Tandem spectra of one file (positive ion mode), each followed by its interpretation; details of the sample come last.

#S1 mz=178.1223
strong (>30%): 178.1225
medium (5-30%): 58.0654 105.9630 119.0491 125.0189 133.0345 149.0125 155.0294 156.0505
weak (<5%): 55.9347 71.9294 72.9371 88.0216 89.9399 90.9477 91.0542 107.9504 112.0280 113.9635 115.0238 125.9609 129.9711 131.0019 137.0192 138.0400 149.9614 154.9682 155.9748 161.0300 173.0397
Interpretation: Tentative composition C11H16NO+. Retention 122 s.

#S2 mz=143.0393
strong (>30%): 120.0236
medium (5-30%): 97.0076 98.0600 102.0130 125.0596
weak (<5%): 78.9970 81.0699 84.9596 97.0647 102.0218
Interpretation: By mass alone: 98.0600 C5H8NO+. Retention 127 s.

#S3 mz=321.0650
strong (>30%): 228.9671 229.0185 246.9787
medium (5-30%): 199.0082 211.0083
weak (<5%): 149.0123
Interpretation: Reads as iron adduct ion (FeC15H18N2ONa+). A better scan would help confirm this. (p = 0.71). Retention 127 s.

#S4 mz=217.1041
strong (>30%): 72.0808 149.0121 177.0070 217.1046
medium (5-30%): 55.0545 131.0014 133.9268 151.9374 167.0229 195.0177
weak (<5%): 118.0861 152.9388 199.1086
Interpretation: Tentative composition C8H18NaO5+. The call may need more than this one scan. Some main peaks are unassigned, so the spectrum may be mixed. Retention 127 s.

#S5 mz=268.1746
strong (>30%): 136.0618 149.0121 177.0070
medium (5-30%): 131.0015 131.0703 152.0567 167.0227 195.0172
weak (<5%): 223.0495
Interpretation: Unknown. Retention 120 s.

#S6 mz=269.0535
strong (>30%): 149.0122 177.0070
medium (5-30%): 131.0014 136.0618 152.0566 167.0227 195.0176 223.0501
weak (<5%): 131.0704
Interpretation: Reads as metal adduct ion. A better scan would help confirm this. (p = 0.75). Retention 121 s.

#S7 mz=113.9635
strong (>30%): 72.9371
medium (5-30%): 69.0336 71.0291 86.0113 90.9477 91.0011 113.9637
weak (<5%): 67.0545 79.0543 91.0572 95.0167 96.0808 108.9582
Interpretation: Reads as iron adduct ion (FeC2H4NO+). (p = 0.97). Retention 124 s.

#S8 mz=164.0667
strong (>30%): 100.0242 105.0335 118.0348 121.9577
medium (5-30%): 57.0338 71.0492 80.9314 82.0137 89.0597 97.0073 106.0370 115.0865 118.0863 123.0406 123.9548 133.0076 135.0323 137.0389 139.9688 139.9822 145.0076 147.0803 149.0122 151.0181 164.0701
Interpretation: By mass alone: 89.0597 C4H9O2+, 71.0492 C4H7O+, 57.0338 C3H5O+. Retention 128 s.

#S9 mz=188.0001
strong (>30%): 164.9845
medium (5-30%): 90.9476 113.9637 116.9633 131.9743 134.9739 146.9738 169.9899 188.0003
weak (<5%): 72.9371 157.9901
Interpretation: Reads as inorganic or metal-containing ion. (p = 0.80). Retention 128 s.

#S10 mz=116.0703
strong (>30%): 58.0654 [C3H8N+ (loss of C2H2O2)] 87.0917 116.0706 [C5H10NO2+ (precursor)]
medium (5-30%): 56.0498 [C3H6N+ (loss of C2H4O2)] 56.9651 57.0338 [C3H5O+ (loss of C2H5NO)] 59.0687 60.0446 [C2H6NO+ (loss of C3H4O)] 74.0600 [C3H8NO+ (loss of C2H2O)] 88.0950
weak (<5%): 70.0652 [C4H8N+ (loss of CH2O2)]
Interpretation: Likely formula C5H9NO2 ([M+H]+, ion C5H10NO2+). (p = 0.86). Retention 124 s.

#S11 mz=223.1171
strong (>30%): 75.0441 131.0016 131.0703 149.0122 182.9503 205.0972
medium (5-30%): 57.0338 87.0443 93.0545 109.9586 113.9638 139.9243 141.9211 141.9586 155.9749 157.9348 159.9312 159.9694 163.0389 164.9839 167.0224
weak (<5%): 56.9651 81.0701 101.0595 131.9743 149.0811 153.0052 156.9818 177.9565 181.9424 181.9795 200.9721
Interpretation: Tentative composition C9H19O6+. The call may need more than this one scan. Some main peaks are unassigned, so the spectrum may be mixed. Retention 130 s.

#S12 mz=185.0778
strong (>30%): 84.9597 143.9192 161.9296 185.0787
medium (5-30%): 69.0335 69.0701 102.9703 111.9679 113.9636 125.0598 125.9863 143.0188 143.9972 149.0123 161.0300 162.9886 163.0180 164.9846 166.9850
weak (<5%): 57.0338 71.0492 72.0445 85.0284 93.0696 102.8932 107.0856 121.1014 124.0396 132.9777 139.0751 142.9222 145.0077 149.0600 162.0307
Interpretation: Tentative composition C7H14NaO4+. Some main peaks are unassigned, so the spectrum may be mixed. Retention 128 s.

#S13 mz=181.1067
strong (>30%): 57.0338 [C3H5O+] 59.0494 [C3H7O+] 71.0492 [C4H7O+] 75.0441 [C3H7O2+] 89.0597 [C4H9O2+ (loss of C3H8O3)] 139.9239 157.9346 163.0180
medium (5-30%): 56.9651 83.0492 [C5H7O+ (loss of C2H10O4)] 87.0441 [C4H7O2+ (loss of C3H10O3)] 93.0547 [C3H9O3+ (loss of C4H8O2)] 97.9912 98.9754 107.0703 [C4H11O3+ (loss of C3H6O2)] 111.0090 111.9685 116.9719 129.9789 131.0703 [C6H11O3+ (loss of CH6O2)] 134.0358 135.0320 139.0222 139.9636 139.9888 140.0225 140.0409 145.0076 151.0180 157.0515 157.9737 158.0479
weak (<5%): 93.0699 112.0281 116.9859
Interpretation: Likely formula C7H16O5 ([M+H]+, ion C7H17O5+). A better scan would help confirm this. (p = 0.79). Retention 131 s.

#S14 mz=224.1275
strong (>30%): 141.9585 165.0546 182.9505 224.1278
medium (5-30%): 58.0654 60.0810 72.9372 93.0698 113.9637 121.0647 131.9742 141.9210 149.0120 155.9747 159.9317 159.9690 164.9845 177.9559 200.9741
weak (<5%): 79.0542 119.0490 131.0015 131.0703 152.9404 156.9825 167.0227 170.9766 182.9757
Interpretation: Tentative composition C12H18NO3+. A better scan would help confirm this. Some main peaks are unassigned, so the spectrum may be mixed. Retention 125 s.

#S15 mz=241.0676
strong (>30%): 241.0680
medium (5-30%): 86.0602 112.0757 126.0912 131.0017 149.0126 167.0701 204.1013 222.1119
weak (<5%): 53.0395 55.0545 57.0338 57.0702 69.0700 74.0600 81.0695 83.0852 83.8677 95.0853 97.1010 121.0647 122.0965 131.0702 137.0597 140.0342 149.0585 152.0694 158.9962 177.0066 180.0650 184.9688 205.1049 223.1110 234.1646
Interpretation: Tentative composition C9H14NaO6+. The call may need more than this one scan. Retention 128 s.

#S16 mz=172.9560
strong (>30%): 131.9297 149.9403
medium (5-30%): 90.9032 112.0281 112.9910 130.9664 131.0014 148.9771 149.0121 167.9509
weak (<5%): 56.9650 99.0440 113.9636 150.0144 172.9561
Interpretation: Reads as inorganic or metal-containing ion. (p = 0.80). Retention 124 s.

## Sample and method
Organism: Ceratotherium simum
Instrument: Q Exactive
Material: feces
Method: LC-MS/MS, Q Exactive, DDA
Extract: 50% methanol
Project: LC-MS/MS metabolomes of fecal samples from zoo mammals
